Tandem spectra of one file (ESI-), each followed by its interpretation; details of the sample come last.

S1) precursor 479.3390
++++ (> 70 %): m/z 435.349 [C27H47O4- loss of CO2]
+++ (30–70 %): m/z 479.339 [C28H47O6- (precursor)]
++ (10–30 %): m/z 109.065 [C7H9O-] / 391.359 [C26H47O2- loss of C2O4] / 436.353
+ (≤ 10 %): m/z 97.065 / 99.081 / 107.050 / 125.024 [C6H5O3-] / 151.076 / 153.055 [C8H9O3-] / 281.249 / 283.265 / 321.281
ID: Ion C28H47O6-, likely [M-H]- of C28H48O6; structure open. Collision energy 27.5.
Structure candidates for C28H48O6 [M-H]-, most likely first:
- CCCCCCCCCCCCCCCC(O)CC1CC(O)CC2(CC3OC(=O)C=CC3O2)O1, p=13%
- CC1C=C(CCCCCCCCCCCCC(O)C2CCC(C3CCC(C(C)O)O3)O2)C(=O)O1, p=4%
- not listed, p=83%

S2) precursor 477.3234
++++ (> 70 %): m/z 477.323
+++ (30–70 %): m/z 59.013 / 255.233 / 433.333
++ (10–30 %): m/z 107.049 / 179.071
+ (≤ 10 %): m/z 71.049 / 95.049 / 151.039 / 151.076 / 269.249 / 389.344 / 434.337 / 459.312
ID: Formula candidates: C29H41N4O2-, score 0.17. Neutral losses: CO2 to 433.333. Collision energy 27.5.

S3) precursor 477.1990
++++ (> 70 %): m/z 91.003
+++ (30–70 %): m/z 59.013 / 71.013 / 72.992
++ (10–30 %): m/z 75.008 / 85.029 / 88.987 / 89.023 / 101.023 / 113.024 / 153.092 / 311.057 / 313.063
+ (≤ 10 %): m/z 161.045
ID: Ion C21H33O12-, likely [M-H]- of C21H34O12; structure open. Collision energy 27.5.

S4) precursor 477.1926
++++ (> 70 %): m/z 477.193 [C29H25N4O3- (precursor)]
++ (10–30 %): m/z 462.169 [C28H22N4O3-•]
+ (≤ 10 %): m/z 59.013 / 148.016 / 162.067 [C8H8N3O-] / 267.067 / 347.094 / 363.088 / 375.088 / 389.141 [C25H17N4O- loss of C4H8O2] / 417.132 / 434.174 [C27H22N4O2-•] / 446.175 [C28H22N4O2-•] / 463.173
ID: Ion formula probably C29H25N4O3-. Collision energy 27.5.
Structure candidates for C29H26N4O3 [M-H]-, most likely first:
- COc1ccc(-c2nc(NC(=O)c3ccc(N4CCOCC4)cc3)cc3c2[nH]c2ccccc23)cc1, p=9%
- quassidine A, COc1cccc2c1[nH]c1c(C3CCC3c3ncc(OC)c4c3[nH]c3ccccc34)ncc(OC)c12, p=6%
- COc1ccc(-c2nc(-c3cc(N4CCOCC4)ccc3C(N)=O)cc3c2[nH]c2ccccc23)cc1, p=5%
- not listed, p=80%

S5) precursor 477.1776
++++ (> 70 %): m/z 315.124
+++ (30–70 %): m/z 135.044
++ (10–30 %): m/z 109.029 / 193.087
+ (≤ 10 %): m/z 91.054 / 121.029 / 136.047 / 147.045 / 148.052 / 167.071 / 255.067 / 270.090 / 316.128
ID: Formula candidates: C25H25N4O6-, score 0.14. Neutral losses: C6H10O5 to 315.124. Collision energy 27.5.

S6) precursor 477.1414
++++ (> 70 %): m/z 271.098 [C16H15O4-] / 477.142 [C23H25O11- (precursor)]
+++ (30–70 %): m/z 135.045 [C8H7O2-] / 149.060 [C9H9O2-]
++ (10–30 %): m/z 59.013 / 109.029 [C6H5O2-] / 121.029 [C7H5O2-] / 123.044 [C7H7O2-] / 147.045 [C9H7O2-] / 315.087 [C17H15O6-]
+ (≤ 10 %): m/z 71.013 / 88.987 / 161.060 [C10H9O2-] / 272.102
ID: Ion formula probably C23H25O11-. Collision energy 27.5.
Structure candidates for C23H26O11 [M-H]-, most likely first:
- O=C(O)C1=COC(OC2OC(CO)C(O)C(O)C2O)C2C(COC(=O)c3ccccc3)=CCC12, p=21%
- not listed, p=79%

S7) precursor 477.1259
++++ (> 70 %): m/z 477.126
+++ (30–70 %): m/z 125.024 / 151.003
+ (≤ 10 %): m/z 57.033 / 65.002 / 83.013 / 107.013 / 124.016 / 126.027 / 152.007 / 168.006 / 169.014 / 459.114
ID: Formula candidates: C20H21N4O10-, score 0.12. Collision energy 27.5.

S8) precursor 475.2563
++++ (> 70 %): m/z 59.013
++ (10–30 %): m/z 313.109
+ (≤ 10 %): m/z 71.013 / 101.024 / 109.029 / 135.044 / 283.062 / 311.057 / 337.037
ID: Formula candidates: C24H35N4O6-, score 0.12. Collision energy 27.5.

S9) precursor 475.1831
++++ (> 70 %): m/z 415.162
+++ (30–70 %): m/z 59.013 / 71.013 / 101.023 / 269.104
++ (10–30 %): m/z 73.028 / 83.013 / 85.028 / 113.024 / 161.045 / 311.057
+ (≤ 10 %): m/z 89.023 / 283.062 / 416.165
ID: Formula candidates: C22H27N4O8-, score 0.18. Neutral losses: C2H4O2 to 415.162. Collision energy 27.5.

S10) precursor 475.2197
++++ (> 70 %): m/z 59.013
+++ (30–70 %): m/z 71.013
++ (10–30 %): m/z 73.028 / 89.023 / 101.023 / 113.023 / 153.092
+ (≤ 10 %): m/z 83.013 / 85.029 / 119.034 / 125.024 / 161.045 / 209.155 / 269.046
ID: Formula candidates: C23H31N4O7-, score 0.14. Collision energy 27.5.

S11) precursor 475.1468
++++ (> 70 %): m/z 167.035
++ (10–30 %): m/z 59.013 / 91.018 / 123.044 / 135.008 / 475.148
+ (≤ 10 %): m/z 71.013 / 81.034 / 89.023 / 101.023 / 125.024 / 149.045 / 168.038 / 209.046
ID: Formula candidates: C21H23N4O9-, score 0.16. Collision energy 27.5.

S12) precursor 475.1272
++++ (> 70 %): m/z 475.127 [C23H24ClN2O7- (precursor)]
++ (10–30 %): m/z 59.013 / 282.054 [C13H13ClNO4-] / 294.054 [C14H13ClNO4-] / 312.065 [C14H15ClNO5-] / 313.073 [C17H13O6-] / 385.094 [C17H20ClNO7-•]
+ (≤ 10 %): m/z 71.013 / 137.024 [C7H5O3-] / 268.039 [C12H11ClNO4-] / 281.046 [C16H9O5-] / 283.060 [C16H11O5-] / 295.061 [C17H11O5-] / 457.119 [C23H22ClN2O6- loss of H2O]
ID: Ion formula probably C23H24ClN2O7-. Collision energy 27.5.

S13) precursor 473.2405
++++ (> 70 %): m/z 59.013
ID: Formula candidates: C24H33N4O6-, score 0.14. Collision energy 27.5.

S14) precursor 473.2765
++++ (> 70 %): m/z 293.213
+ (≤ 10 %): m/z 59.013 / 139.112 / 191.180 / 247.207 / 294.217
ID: Formula candidates: C25H37N4O5-, score 0.21. Neutral losses: C6H12O6 to 293.213. Collision energy 27.5.

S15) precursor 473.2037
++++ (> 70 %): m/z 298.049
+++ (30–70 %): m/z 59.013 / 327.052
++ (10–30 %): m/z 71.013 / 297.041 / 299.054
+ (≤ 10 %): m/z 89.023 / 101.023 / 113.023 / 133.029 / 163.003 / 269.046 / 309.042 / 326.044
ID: Formula candidates: C23H29N4O7-, score 0.16. Collision energy 27.5.

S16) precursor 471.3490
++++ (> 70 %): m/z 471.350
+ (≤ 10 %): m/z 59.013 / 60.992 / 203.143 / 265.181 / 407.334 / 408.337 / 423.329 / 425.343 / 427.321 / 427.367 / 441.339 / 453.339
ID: Ion formula probably C30H47O4-. Collision energy 27.5.

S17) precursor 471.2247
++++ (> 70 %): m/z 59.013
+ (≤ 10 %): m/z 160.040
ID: Formula candidates: C24H31N4O6-, score 0.24. Collision energy 27.5.

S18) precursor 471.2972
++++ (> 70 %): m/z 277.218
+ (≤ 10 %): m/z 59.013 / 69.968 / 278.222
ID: Formula candidates: C26H39N4O4-, score 0.13. Collision energy 27.5.

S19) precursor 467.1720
++++ (> 70 %): m/z 467.172 [C26H27O8- (precursor)]
+++ (30–70 %): m/z 391.120 [C23H19O6- loss of C3H8O2]
++ (10–30 %): m/z 333.041 / 364.096 [C21H16O6-•] / 376.096 [C22H16O6-•] / 452.148 [C25H24O8-•]
+ (≤ 10 %): m/z 148.016 / 267.066 [C16H11O4-] / 275.130 [C16H19O4-] / 363.089 [C21H15O6-] / 365.102 / 375.088 / 392.123 / 449.162 [C26H25O7- loss of H2O]
ID: Ion formula probably C26H27O8-. Collision energy 27.5.

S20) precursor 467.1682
++++ (> 70 %): m/z 189.067 [C10H9N2O2-] / 323.126 [C15H19N2O6-]
+++ (30–70 %): m/z 57.033 / 161.072 [C9H9N2O-] / 203.083 [C11H11N2O2-] / 305.115 [C15H17N2O5-]
++ (10–30 %): m/z 59.013 / 99.044 [C5H7O2-] / 101.024 [C4H5O3-] / 161.045 [C6H9O5-] / 171.102 [C9H15O3-] / 175.087 [C10H11N2O-] / 229.099 [C13H13N2O2-] / 365.136 [C17H21N2O7-]
ID: Ion formula probably C21H27N2O10-. Collision energy 27.5.

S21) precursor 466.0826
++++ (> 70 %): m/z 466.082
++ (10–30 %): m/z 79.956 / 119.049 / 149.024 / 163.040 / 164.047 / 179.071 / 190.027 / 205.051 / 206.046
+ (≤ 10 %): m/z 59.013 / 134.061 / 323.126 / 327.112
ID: Unassigned. Collision energy 27.5.

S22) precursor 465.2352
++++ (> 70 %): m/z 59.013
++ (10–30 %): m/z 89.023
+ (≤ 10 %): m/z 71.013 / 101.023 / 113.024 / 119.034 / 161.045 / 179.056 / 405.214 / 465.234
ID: Formula candidates: C22H33N4O7-, score 0.17. Collision energy 27.5.

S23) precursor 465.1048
++++ (> 70 %): m/z 141.019 [C6H5O4-]
+++ (30–70 %): m/z 125.024 [C6H5O3-] / 177.019 [C9H5O4-] / 465.105 [C21H21O12- (precursor)]
++ (10–30 %): m/z 59.013 / 99.008 / 139.003
+ (≤ 10 %): m/z 57.033 / 71.013 / 89.023 / 111.008 [C5H3O3-] / 113.023 / 123.008 / 303.051 [C15H11O7-]
ID: Ion C21H21O12-, likely [M-H]- of C21H22O12; structure open. Collision energy 27.5.

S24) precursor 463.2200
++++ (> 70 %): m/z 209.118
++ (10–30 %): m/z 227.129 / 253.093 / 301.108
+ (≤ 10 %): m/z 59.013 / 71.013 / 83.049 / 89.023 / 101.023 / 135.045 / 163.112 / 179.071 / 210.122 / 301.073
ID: Formula candidates: C22H31N4O7-, score 0.11. Collision energy 27.5.

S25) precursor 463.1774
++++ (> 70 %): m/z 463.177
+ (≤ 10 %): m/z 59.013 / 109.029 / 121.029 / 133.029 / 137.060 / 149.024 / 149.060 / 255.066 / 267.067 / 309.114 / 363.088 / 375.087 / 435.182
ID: Formula candidates: C28H23N4O3-, score 0.62. Assuming C28H23N4O3-: assigned ions: 435.182 C27H23N4O2-, 309.114 C20H13N4-, 149.060 C9H9O2-, 149.024 C8H5O3-, 137.060 C8H9O2-, 133.029 C8H5O2-, 121.029 C7H5O2-. Collision energy 27.5.

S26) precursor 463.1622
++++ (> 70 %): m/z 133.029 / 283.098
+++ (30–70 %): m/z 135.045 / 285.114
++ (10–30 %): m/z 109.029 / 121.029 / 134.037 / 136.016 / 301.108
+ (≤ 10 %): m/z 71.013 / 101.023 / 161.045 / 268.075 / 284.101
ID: Formula candidates: C24H23N4O6-, score 0.36. Neutral losses: C6H12O6 to 283.098. Collision energy 27.5.

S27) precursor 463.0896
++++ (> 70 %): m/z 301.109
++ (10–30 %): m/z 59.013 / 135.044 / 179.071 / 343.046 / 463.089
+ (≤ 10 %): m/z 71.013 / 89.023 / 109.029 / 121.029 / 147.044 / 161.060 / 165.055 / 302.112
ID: Formula candidates: C22H15N4O8-, score 0.29. Collision energy 27.5.

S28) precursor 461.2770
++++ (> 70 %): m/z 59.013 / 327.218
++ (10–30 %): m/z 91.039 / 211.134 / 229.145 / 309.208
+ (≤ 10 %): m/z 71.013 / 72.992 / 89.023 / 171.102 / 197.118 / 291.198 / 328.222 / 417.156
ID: Formula candidates: C24H37N4O5-, score 0.10. Collision energy 27.5.

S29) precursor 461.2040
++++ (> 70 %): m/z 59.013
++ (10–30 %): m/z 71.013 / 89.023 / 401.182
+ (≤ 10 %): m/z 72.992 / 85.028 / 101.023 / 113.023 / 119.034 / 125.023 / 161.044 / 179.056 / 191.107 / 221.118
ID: Formula candidates: C22H29N4O7-, score 0.34. Collision energy 27.5.

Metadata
Study organism: Ormosia hosiei
Mass spectrometer: Q Exactive
Title: Reference metabolome of Ormosia hosiei, several tissues, redundant spectra removed
